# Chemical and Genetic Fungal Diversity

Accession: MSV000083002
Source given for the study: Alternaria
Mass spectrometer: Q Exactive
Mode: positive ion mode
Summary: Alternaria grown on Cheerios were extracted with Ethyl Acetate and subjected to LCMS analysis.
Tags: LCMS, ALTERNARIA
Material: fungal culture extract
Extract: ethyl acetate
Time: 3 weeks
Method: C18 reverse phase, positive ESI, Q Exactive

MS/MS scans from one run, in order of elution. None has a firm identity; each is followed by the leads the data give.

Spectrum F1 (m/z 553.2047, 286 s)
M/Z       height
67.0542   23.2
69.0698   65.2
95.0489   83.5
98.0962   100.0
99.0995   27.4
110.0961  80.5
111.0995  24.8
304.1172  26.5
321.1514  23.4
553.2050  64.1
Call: The ion is C30H33O10+. This scan alone may not settle the call.

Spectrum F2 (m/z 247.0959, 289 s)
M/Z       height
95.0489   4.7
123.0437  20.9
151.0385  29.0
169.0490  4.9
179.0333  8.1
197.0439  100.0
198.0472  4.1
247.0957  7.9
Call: The ion is C14H15O4+. Much of the strong signal is not assigned to this ion.

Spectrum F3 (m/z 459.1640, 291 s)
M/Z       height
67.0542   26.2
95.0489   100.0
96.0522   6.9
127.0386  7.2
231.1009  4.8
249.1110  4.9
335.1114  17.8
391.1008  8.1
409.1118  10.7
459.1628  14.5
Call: Ion formula probably C24H27O9+. (p = 0.81).
Peak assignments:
- 459.1628 precursor
- 391.1008 C19H19O9+ (loss of C5H8)
- 335.1114 C17H19O7+ (loss of C7H8O2)
- 249.1110 C14H17O4+
- 231.1009 C14H15O3+
- 127.0386 C6H7O3+
- 95.0489 C6H7O+
- 67.0542 C5H7+
